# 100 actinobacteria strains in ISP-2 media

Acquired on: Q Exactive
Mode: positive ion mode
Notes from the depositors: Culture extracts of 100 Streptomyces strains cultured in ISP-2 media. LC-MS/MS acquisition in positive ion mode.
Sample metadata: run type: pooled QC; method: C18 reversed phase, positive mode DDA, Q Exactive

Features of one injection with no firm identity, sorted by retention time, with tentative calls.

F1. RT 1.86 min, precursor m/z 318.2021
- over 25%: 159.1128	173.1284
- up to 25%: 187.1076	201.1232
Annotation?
Ion C14H28N3O5+, likely [M+H]+ of C14H27N3O5; structure open. Likely class: Carboxylic acids and derivatives.
Candidates for C14H27N3O5 [M+H]+, with the chance of each: Ser-Val-Leu, CC(C)CC(NC(=O)C(NC(=O)C(N)CO)C(C)C)C(=O)O, p=25%; Ser-Val-Ile, CCC(C)C(NC(=O)C(NC(=O)C(N)CO)C(C)C)C(=O)O, p=12%; not listed, p=63%
Peak formulas, by exact mass: 159.1128 = C7H15N2O2+; 173.1284 = C8H17N2O2+; 187.1076 = C8H15N2O3+; 201.1232 = C9H17N2O3+

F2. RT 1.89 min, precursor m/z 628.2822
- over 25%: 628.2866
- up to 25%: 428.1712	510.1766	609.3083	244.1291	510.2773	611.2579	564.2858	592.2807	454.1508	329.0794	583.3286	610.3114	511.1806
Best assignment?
Unassigned.

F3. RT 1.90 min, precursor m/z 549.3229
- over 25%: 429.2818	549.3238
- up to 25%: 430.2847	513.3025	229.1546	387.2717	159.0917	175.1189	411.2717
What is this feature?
Fragments with one fitting formula: 159.0917 C10H11N2+. Candidate ion formulas, none certain: C23H45N6O9+ (score 0.13, explains 89%).

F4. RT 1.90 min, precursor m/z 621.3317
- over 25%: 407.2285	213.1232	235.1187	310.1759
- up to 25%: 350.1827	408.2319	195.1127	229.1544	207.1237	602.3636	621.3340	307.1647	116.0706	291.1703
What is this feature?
Fragments with one fitting formula: 116.0706 C5H10NO2+. Candidate ion formulas, none certain: C31H49N4O7S+ (score 0.13, explains 93%).

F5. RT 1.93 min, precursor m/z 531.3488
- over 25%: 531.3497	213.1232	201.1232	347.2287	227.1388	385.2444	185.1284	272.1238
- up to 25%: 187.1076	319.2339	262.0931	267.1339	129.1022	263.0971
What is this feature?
Ion C24H47N6O7+, likely [M+H]+ of C24H46N6O7; structure open. A better scan would help confirm this.
Peak formulas, by exact mass: 129.1022 = C6H13N2O+; 185.1284 = C9H17N2O2+; 187.1076 = C8H15N2O3+; 201.1232 = C9H17N2O3+; 213.1232 = C10H17N2O3+; 227.1388 = C11H19N2O3+; 262.0931 = C11H12N5O3+; 267.1339 = C13H19N2O4+; 272.1238 = C11H18N3O5+; 319.2339 = C14H31N4O4+; 347.2287 = C15H31N4O5+; 385.2444 = C18H33N4O5+; 531.3497 = C24H47N6O7+ precursor

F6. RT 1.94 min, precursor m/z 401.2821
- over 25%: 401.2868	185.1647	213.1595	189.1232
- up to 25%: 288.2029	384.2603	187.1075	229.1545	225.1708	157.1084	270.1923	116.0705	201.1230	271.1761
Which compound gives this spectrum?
Fragments with one fitting formula: 157.1084 C6H13N4O+, 116.0705 C5H10NO2+.

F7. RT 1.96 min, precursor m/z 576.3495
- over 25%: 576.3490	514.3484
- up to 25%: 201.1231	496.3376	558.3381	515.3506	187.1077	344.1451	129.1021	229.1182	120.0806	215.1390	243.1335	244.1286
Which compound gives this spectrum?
Neutral losses: H2O to 558.3381. Fragments with one fitting formula: 129.1021 C6H13N2O+, 120.0806 C8H10N+. Candidate ion formulas, none certain: C27H50N3O10+ (score 0.26, explains 94%).

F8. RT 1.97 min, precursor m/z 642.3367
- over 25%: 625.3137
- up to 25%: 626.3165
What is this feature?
Best ion formula, uncertain: C28H46N7O10+. What was isolated is the M+2 isotope of that ion.

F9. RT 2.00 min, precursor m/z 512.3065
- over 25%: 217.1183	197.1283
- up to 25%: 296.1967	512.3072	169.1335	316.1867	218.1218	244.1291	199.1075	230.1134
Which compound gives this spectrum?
Best ion formula, uncertain: C24H42N5O7+.
Peak formulas, by exact mass: 169.1335 = C9H17N2O+; 197.1283 = C10H17N2O2+; 199.1075 = C9H15N2O3+; 217.1183 = C9H17N2O4+; 230.1134 = C9H16N3O4+; 244.1291 = C10H18N3O4+; 296.1967 = C15H26N3O3+; 316.1867 = C14H26N3O5+; 512.3072 = C24H42N5O7+ precursor

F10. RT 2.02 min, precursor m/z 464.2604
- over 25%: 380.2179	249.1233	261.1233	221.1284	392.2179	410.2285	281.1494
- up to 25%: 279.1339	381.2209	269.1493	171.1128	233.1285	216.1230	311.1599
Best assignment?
Neutral losses: 3 H2O to 410.2285. Fragments with one fitting formula: 171.1128 C8H15N2O2+.

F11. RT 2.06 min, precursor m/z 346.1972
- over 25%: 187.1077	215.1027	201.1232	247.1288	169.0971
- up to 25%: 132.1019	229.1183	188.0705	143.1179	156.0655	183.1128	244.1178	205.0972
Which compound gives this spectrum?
Tentatively Ile-Asp-Val, CCC(C)C(N)C(=O)NC(CC(=O)O)C(=O)NC(C(=O)O)C(C)C or a related isomer (C15H27N3O6, [M+H]+). Likely class: Polypeptides.
Peak formulas, by exact mass: 132.1019 = C6H14NO2+; 143.1179 = C7H15N2O+; 156.0655 = C7H10NO3+; 169.0971 = C8H13N2O2+; 183.1128 = C9H15N2O2+; 187.1077 = C8H15N2O3+; 188.0705 = C11H10NO2+; 201.1232 = C9H17N2O3+; 215.1027 = C9H15N2O4+; 229.1183 = C10H17N2O4+; 244.1178 = C11H18NO5+; 247.1288 = C10H19N2O5+ (loss of C5H9NO)

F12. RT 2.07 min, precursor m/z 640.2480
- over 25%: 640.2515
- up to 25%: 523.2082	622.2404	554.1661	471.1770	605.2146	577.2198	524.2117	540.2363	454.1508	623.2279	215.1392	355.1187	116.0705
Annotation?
Fragments with one fitting formula: 116.0705 C5H10NO2+. Candidate ion formulas, none certain: C32H38N3O11+ (score 0.12, explains 95%).

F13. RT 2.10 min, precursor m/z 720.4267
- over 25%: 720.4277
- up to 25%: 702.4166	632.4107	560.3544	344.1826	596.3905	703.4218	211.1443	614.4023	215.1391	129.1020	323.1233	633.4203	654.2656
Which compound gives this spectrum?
Neutral losses: H2O to 702.4166. Fragments with one fitting formula: 129.1020 C6H13N2O+. Candidate ion formulas, none certain: C34H62N3O13+ (score 0.18, explains 91%).

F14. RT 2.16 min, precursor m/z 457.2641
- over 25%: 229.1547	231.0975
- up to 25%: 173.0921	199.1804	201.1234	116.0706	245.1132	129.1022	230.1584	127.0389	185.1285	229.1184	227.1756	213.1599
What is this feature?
Best ion formula, uncertain: C21H37N4O7+.
Peak formulas, by exact mass: 116.0706 = C5H10NO2+; 127.0389 = C6H7O3+; 129.1022 = C6H13N2O+; 173.0921 = C7H13N2O3+; 185.1285 = C9H17N2O2+; 199.1804 = C11H23N2O+; 201.1234 = C9H17N2O3+; 213.1599 = C11H21N2O2+; 227.1756 = C12H23N2O2+; 229.1184 = C10H17N2O4+; 229.1547 = C11H21N2O3+; 231.0975 = C9H15N2O5+; 245.1132 = C10H17N2O5+

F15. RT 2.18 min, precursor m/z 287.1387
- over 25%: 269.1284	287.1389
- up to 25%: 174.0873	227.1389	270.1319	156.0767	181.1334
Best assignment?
Best ion formula, uncertain: C16H19N2O3+.
Candidates for C16H18N2O3 [M+H]+, with the chance of each: OCC(O)C(O)CCc1nccc2c1[nH]c1ccccc12 (in silico), p=12%; Epiisopiloturine, Cn1cnc(CC2COC(=O)C2C(O)c2ccccc2)c1, p=5%; Pilosine, Cn1cncc1CC1COC(=O)C1C(O)c1ccccc1, p=4%; not listed, p=79%
Peak formulas, by exact mass: 269.1284 = C16H17N2O2+ (loss of H2O); 287.1389 = C16H19N2O3+ precursor

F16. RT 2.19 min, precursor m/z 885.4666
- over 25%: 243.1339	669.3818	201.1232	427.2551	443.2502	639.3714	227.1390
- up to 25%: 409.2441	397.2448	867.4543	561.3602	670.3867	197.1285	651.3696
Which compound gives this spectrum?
Ion C37H69N6O18+, likely [M+H]+ of C37H68N6O18; structure open.
Candidates for C37H68N6O18 [M+H]+, with the chance of each: CC(=O)N(O)CCCCCNC(=O)CCC(=O)N(O)CCCCCNC(=O)CCC(=O)N(O)CCCCCNCC1(O)OC(CO)C(OC2OC(CO)C(O)C(O)C2O)C1O (in silico), p=10%; CC(=O)N(O)CCCCCNC(=O)CCC(=O)N(O)CCCCCNC(=O)CCC(=O)N(O)CCCCCNCC1(O)OC(CO)C(O)C1OC1OC(CO)C(O)C(O)C1O (in silico), p=3%; not listed, p=87%
Peak formulas, by exact mass: 197.1285 = C10H17N2O2+; 201.1232 = C9H17N2O3+; 227.1390 = C11H19N2O3+; 243.1339 = C11H19N2O4+; 397.2448 = C19H33N4O5+; 443.2502 = C20H35N4O7+; 561.3602 = C25H49N6O8+; 651.3696 = C30H55N2O13+; 867.4543 = C37H67N6O17+ (loss of H2O)

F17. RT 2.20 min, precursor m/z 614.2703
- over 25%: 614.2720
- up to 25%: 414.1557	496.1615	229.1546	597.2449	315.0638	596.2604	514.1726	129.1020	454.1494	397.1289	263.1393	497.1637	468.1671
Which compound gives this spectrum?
Neutral losses: NH3 to 597.2449, H2O to 596.2604. Candidate ion formulas, none certain: C31H40N3O10+ (score 0.73, explains 93%). Under C31H40N3O10+: assigned ions: 597.2449 C31H37N2O10+, 596.2604 C31H38N3O9+, 496.1615 C26H26NO9+, 454.1494 C24H24NO8+, 414.1557 C22H24NO7+, 397.1289 C22H21O7+, 263.1393 C14H19N2O3+, 229.1546 C11H21N2O3+, 129.1020 C6H13N2O+.

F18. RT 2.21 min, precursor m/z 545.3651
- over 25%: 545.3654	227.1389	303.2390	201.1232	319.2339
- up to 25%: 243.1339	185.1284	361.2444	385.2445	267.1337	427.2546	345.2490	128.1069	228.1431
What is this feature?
Tentatively CC(=O)N(O)CCCCCNC(=O)CCC(=O)NCCCCCNC(=O)CCC(=O)N(O)CCCCCN or a related isomer (C25H48N6O7, [M+H]+). Likely class: Fatty Acyls.
Candidates for C25H48N6O7 [M+H]+, with the chance of each: CC(=O)N(O)CCCCCNC(=O)CCC(=O)N(O)CCCCCNC(=O)CCC(=O)NCCCCCN, p=15%; CC(=O)NCCCCCNC(=O)CCC(=O)N(O)CCCCCNC(=O)CCC(=O)N(O)CCCCCN, p=8%; CC(=O)N(O)CCCCCNC(=O)CCC(=O)NCCCCCNC(=O)CCC(=O)N(O)CCCCCN, p=5%; not listed, p=72%
Peak formulas, by exact mass: 128.1069 = C7H14NO+; 185.1284 = C9H17N2O2+; 201.1232 = C9H17N2O3+; 227.1389 = C11H19N2O3+; 243.1339 = C11H19N2O4+; 267.1337 = C13H19N2O4+; 303.2390 = C14H31N4O3+; 319.2339 = C14H31N4O4+; 345.2490 = C16H33N4O4+; 361.2444 = C16H33N4O5+; 385.2445 = C18H33N4O5+; 427.2546 = C20H35N4O6+; 545.3654 = C25H49N6O7+ precursor

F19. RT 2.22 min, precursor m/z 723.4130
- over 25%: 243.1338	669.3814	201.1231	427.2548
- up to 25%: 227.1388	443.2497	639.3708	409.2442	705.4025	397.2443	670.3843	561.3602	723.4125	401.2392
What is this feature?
Tentatively CC(=O)N(O)CCCCCNC(=O)CCC(=O)N(O)CCCCCNC(=O)CCC(=O)N(O)CCCCCNCC1(O)OC(CO)C(O)C1O or a related isomer (C31H58N6O13, [M+H]+). Likely class: Organooxygen compounds.
Candidates for C31H58N6O13 [M+H]+, with the chance of each: CC(=O)N(O)CCCCCNC(=O)CCC(=O)N(O)CCCCCNC(=O)CCC(=O)N(O)CCCCCNCC1(O)OC(CO)C(O)C1O, p=39%; not listed, p=61%
Peak formulas, by exact mass: 201.1231 = C9H17N2O3+; 227.1388 = C11H19N2O3+; 243.1338 = C11H19N2O4+; 561.3602 = C25H49N6O8+; 669.3814 = C31H53N6O10+ (loss of 3 H2O); 705.4025 = C31H57N6O12+ (loss of H2O); 723.4125 = C31H59N6O13+ precursor

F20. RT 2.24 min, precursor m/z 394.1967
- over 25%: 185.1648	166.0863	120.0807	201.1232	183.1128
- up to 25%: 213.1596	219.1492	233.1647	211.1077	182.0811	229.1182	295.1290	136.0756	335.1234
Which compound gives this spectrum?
[M+H]+ of C19H27N3O6; probably Glu-Val-Phe, CC(C)C(NC(=O)C(N)CCC(=O)O)C(=O)NC(Cc1ccccc1)C(=O)O or a near isomer.
Candidates for C19H27N3O6 [M+H]+, with the chance of each: Glu-Val-Phe, CC(C)C(NC(=O)C(N)CCC(=O)O)C(=O)NC(Cc1ccccc1)C(=O)O, p=13%; not listed, p=87%
Peak formulas, by exact mass: 120.0807 = C8H10N+; 136.0756 = C8H10NO+; 166.0863 = C9H12NO2+; 182.0811 = C9H12NO3+; 183.1128 = C9H15N2O2+; 185.1648 = C10H21N2O+; 201.1232 = C9H17N2O3+; 211.1077 = C10H15N2O3+; 213.1596 = C11H21N2O2+; 219.1492 = C13H19N2O+; 229.1182 = C10H17N2O4+; 233.1647 = C14H21N2O+; 295.1290 = C14H19N2O5+ (loss of C5H9NO); 335.1234 = C16H19N2O6+ (loss of C3H9N)

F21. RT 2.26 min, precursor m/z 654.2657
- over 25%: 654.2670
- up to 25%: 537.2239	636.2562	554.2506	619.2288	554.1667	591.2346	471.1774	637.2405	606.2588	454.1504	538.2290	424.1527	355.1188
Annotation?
Neutral losses: NH3 to 637.2405, H2O to 636.2562, H2O + NH3 to 619.2288. Candidate ion formulas, none certain: C33H40N3O11+ (score 0.43, explains 97%); C34H44N3O6S2+ (score 0.16, explains 100%).

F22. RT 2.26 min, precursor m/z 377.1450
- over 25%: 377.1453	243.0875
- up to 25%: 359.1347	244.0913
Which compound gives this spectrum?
Likely Riboflavin, Cc1cc2nc3c(=O)[nH]c(=O)nc-3n(CC(O)C(O)C(O)CO)c2cc1C (C17H20N4O6, [M+H]+). Likely class: Pteridines and derivatives.
Candidates for C17H20N4O6 [M+H]+, with the chance of each: Riboflavin, Cc1cc2nc3c(=O)[nH]c(=O)nc-3n(CC(O)C(O)C(O)CO)c2cc1C, p=90%; not listed, p=10%
Peak formulas, by exact mass: 243.0875 = C12H11N4O2+ (*n1c2nc(=O)[nH]c(=O)c-2nc2cc(C)c(C)cc21); 359.1347 = C17H19N4O5+ (loss of H2O); 377.1453 = C17H21N4O6+ precursor

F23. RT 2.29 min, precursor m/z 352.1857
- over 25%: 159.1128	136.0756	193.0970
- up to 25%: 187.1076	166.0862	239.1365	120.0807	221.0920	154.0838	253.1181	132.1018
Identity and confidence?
Ion C17H26N3O5+, likely [M+H]+ of C17H25N3O5; structure open. Likely class: Polypeptides.
Candidates for C17H25N3O5 [M+H]+, with the chance of each: Ser-Val-Phe, CC(C)C(NC(=O)C(N)CO)C(=O)NC(Cc1ccccc1)C(=O)O, p=24%; Val-Ser-Phe, CC(C)C(N)C(=O)NC(CO)C(=O)NC(Cc1ccccc1)C(=O)O, p=4%; not listed, p=72%
Peak formulas, by exact mass: 120.0807 = C8H10N+; 132.1018 = C6H14NO2+; 136.0756 = C8H10NO+; 159.1128 = C7H15N2O2+; 166.0862 = C9H12NO2+; 187.1076 = C8H15N2O3+; 193.0970 = C10H13N2O2+; 221.0920 = C11H13N2O3+; 253.1181 = C12H17N2O4+ (loss of C5H9NO)

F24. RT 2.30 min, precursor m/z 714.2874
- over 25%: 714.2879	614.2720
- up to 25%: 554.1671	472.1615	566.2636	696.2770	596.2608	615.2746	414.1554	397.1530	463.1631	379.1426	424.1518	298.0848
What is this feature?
Neutral losses: H2O to 696.2770.

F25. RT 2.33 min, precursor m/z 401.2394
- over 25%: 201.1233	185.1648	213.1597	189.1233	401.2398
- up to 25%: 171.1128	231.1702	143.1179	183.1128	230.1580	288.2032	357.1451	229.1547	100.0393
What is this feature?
Best ion formula, uncertain: C18H33N4O6+.
Peak formulas, by exact mass: 100.0393 = C4H6NO2+; 143.1179 = C7H15N2O+; 171.1128 = C8H15N2O2+; 183.1128 = C9H15N2O2+; 185.1648 = C10H21N2O+; 189.1233 = C8H17N2O3+; 201.1233 = C9H17N2O3+; 213.1597 = C11H21N2O2+; 229.1547 = C11H21N2O3+; 231.1702 = C11H23N2O3+; 401.2398 = C18H33N4O6+ precursor

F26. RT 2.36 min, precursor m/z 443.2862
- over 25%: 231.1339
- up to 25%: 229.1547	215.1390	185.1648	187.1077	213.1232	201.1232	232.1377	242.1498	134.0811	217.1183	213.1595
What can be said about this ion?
Best ion formula, uncertain: C21H39N4O6+. A better scan would help confirm this.
Peak formulas, by exact mass: 134.0811 = C5H12NO3+; 185.1648 = C10H21N2O+; 187.1077 = C8H15N2O3+; 201.1232 = C9H17N2O3+; 213.1232 = C10H17N2O3+; 213.1595 = C11H21N2O2+; 215.1390 = C10H19N2O3+; 217.1183 = C9H17N2O4+; 229.1547 = C11H21N2O3+; 231.1339 = C10H19N2O4+; 242.1498 = C11H20N3O3+

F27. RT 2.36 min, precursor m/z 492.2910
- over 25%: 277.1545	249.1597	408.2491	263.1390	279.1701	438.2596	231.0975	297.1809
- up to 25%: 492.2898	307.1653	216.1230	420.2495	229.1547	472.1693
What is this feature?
Neutral losses: 3 H2O to 438.2596.

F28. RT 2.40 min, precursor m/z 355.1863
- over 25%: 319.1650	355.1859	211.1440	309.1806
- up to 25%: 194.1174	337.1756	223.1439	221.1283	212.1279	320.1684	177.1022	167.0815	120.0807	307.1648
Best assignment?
Tentatively CC(C)CC1C(=O)N2CCCC2C2(O)OC(C(=O)O)(C(C)C)C(=O)N12 or a related isomer (C17H26N2O6, [M+H]+).
Candidates for C17H26N2O6 [M+H]+, with the chance of each: CC(C)CC1C(=O)N2CCCC2C2(O)OC(C(=O)O)(C(C)C)C(=O)N12, p=27%; not listed, p=73%
Peak formulas, by exact mass: 120.0807 = C8H10N+; 167.0815 = C8H11N2O2+; 177.1022 = C10H13N2O+; 194.1174 = C11H16NO2+; 211.1440 = C11H19N2O2+; 212.1279 = C11H18NO3+; 221.1283 = C12H17N2O2+; 223.1439 = C12H19N2O2+; 307.1648 = C16H23N2O4+ (loss of CH4O2); 309.1806 = C16H25N2O4+ (loss of CH2O2); 319.1650 = C17H23N2O4+ (loss of 2 H2O); 337.1756 = C17H25N2O5+ (loss of H2O); 355.1859 = C17H27N2O6+ precursor

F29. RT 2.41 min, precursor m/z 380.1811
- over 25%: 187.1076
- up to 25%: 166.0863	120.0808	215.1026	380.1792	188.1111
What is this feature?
[M+H]+ of C18H25N3O6; probably Asp-Val-Phe, CC(C)C(NC(=O)C(N)CC(=O)O)C(=O)NC(Cc1ccccc1)C(=O)O or a near isomer. Likely class: Polypeptides.
Candidates for C18H25N3O6 [M+H]+, with the chance of each: Asp-Val-Phe, CC(C)C(NC(=O)C(N)CC(=O)O)C(=O)NC(Cc1ccccc1)C(=O)O, p=71%; not listed, p=29%
Peak formulas, by exact mass: 120.0808 = C8H10N+; 166.0863 = C9H12NO2+; 187.1076 = C8H15N2O3+; 215.1026 = C9H15N2O4+; 380.1792 = C18H26N3O6+ precursor
